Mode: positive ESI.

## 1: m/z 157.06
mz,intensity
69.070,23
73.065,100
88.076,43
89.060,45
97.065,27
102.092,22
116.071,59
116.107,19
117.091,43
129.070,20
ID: Low-mass fragments fit 89.060 C4H9O2+, 88.076 C4H10NO+. Formula: undetermined. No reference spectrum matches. It comes off at 52.2 min.

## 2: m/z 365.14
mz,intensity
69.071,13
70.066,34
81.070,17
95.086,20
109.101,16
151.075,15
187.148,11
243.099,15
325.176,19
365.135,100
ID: Low-mass fragments fit 151.075 C9H11O2+, 109.101 C8H13+, 95.086 C7H11+. Formula: undetermined. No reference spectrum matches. It comes off at 52.2 min.

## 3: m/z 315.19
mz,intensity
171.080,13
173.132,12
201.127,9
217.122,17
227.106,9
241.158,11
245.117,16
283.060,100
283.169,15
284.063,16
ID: Low-mass fragments fit 173.132 C13H17+. Formula: undetermined. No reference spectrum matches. It comes off at 52.3 min.

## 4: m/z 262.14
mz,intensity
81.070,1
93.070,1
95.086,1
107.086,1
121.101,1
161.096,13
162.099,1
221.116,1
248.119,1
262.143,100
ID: Low-mass fragments fit 107.086 C8H11+, 93.070 C7H9+. Formula: undetermined. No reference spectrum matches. It comes off at 52.3 min.

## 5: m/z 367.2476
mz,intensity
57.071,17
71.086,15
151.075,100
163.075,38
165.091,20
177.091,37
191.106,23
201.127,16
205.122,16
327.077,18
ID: Formula: undetermined. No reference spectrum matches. It comes off at 52.3 min.

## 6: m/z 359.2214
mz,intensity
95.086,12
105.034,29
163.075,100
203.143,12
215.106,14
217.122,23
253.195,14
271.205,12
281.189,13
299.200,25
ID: Formula: undetermined. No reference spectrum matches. It comes off at 52.4 min.

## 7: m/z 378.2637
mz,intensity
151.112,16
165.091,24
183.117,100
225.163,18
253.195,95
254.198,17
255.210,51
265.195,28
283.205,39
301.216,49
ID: Low-mass fragments fit 165.091 C10H13O2+, 151.112 C10H15O+. Formula: undetermined. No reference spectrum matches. It comes off at 52.4 min.

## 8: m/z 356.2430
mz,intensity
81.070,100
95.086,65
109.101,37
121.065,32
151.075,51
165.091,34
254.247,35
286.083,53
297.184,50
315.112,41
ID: Low-mass fragments fit 121.065 C8H9O+, 109.101 C8H13+, 95.086 C7H11+. Formula: undetermined. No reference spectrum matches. It comes off at 52.4 min.

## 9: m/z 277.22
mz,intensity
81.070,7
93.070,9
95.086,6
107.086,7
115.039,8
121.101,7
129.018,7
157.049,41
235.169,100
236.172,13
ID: Formula: undetermined. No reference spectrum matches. It comes off at 52.4 min.

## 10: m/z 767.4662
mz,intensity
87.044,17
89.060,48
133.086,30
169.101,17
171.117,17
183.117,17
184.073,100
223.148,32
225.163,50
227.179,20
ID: Low-mass fragments fit 171.117 C13H15+, 169.101 C13H13+, 133.086 C6H13O3+, 89.060 C4H9O2+. Formula: undetermined. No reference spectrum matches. It comes off at 52.4 min.

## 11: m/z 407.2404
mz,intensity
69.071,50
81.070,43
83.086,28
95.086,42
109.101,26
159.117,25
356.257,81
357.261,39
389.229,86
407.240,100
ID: Low-mass fragments fit 159.117 C12H15+, 109.101 C8H13+. Formula: undetermined. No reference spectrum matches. It comes off at 52.4 min.

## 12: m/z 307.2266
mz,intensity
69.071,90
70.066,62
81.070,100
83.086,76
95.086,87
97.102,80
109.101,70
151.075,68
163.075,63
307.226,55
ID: Low-mass fragments fit 151.075 C9H11O2+, 109.101 C8H13+, 97.102 C7H13+, 95.086 C7H11+. Formula: undetermined. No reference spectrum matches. It comes off at 52.4 min.

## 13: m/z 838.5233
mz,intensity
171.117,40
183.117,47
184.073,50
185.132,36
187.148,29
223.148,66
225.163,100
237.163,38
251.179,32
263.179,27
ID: Low-mass fragments fit 171.117 C13H15+. Formula: undetermined. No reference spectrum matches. It comes off at 52.4 min.

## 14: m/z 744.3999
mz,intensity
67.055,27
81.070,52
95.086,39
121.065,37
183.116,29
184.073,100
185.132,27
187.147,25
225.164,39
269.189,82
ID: Low-mass fragments fit 121.065 C8H9O+, 95.086 C7H11+. Formula: undetermined. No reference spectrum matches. It comes off at 52.5 min.

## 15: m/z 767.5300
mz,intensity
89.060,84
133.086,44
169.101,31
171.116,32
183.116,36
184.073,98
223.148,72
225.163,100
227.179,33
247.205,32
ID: Low-mass fragments fit 171.116 C13H15+, 169.101 C13H13+, 133.086 C6H13O3+, 89.060 C4H9O2+. Formula: undetermined. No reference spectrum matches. It comes off at 52.5 min.

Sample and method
Organism: Aspergillus wentii
MS platform: Q Exactive
Project: FAC-MS A terreus
Tags: FAC-MS
